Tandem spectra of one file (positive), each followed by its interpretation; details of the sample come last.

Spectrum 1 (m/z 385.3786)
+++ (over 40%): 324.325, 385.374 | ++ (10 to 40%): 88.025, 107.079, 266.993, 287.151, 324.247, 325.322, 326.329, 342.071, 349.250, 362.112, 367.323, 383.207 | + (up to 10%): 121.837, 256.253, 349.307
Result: Tentative formulas, best first: C23H49N2O2+, score 0.11. It comes off at 6.7 min.

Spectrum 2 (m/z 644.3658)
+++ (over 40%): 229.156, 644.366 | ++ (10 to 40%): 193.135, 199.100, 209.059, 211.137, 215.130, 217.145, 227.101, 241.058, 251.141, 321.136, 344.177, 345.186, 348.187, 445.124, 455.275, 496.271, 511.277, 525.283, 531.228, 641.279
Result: Tentative formulas, best first: C32H54NO12+, score 0.10. It comes off at 4.6 min.

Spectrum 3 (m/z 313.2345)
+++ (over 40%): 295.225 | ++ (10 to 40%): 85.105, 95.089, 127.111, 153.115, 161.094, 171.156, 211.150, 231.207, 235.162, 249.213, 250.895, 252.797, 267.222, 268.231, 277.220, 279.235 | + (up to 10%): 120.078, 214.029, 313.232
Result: Tentative formulas, best first: C18H33O4+, score 0.78. If right, neutral C18H32O4, [M+H]+. If C18H33O4+: main product ions: 295.225 C18H31O3+, 211.150 C16H19+, 161.094 C11H13O+, 127.111 C8H15O+. Mass differences fit H2O to 295.225. It comes off at 5.6 min.

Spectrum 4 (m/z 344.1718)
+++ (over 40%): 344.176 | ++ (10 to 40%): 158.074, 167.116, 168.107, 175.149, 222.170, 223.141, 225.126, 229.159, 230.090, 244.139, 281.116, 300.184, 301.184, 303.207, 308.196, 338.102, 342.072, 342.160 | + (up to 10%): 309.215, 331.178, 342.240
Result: Mass differences fit HCl to 308.196, CO2 to 300.184. It comes off at 4.3 min.

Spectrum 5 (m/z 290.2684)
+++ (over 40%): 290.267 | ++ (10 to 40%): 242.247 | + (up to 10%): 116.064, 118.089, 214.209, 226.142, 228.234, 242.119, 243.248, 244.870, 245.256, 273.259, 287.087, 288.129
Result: Tentative formulas, best first: C16H36NO3+, score 0.14. It comes off at 4.8 min.

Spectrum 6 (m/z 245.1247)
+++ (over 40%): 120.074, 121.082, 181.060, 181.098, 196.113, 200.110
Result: Tentative composition C14H17N2O2+. A better scan would help confirm this. It comes off at 5.5 min.

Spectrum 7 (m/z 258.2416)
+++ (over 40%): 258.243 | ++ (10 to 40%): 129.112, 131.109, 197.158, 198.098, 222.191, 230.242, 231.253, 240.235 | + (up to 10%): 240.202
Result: Ion formula C15H32NO2+; adduct and structure open. A better scan would help confirm this. It comes off at 6.0 min.

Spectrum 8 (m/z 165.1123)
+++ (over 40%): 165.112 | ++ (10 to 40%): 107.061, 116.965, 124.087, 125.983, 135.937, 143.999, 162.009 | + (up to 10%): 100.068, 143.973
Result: Tentative composition C8H13N4+. This ion alone may not settle the call. It comes off at 10.0 min.

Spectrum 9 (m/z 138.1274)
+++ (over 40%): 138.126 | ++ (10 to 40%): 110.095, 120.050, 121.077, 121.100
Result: Ion formula C9H16N+; adduct and structure open. It comes off at 4.7 min.

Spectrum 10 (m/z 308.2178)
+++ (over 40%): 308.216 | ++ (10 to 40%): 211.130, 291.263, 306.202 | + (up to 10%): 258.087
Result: Tentative composition C16H31NNaO3+. It comes off at 5.7 min.

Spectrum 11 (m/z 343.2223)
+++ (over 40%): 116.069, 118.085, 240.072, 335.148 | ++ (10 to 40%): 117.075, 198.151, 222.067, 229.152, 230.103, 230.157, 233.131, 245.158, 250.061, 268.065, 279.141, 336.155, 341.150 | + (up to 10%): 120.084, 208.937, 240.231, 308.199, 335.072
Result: Tentative composition C17H31N2O5+. Much of the strong signal is not assigned to this ion. It comes off at 4.7 min.

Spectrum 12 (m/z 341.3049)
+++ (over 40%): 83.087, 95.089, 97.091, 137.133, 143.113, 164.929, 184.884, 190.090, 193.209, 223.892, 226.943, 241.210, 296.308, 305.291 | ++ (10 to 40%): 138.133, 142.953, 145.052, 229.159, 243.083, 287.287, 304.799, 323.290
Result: Small ions: 137.133 C10H17+, 83.087 C6H11+. It comes off at 7.4 min.

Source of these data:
MS platform: maXis
Preparation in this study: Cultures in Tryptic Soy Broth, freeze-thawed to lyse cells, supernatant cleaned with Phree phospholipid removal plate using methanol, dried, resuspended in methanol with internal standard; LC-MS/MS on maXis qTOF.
Extract: methanol
Setting: healthy human skin isolate
Material: bacterial culture supernatant extract
Medium: Tryptic Soy Broth
Run type: medium control
Title: Staphylococcus healthy skin isolates
Repository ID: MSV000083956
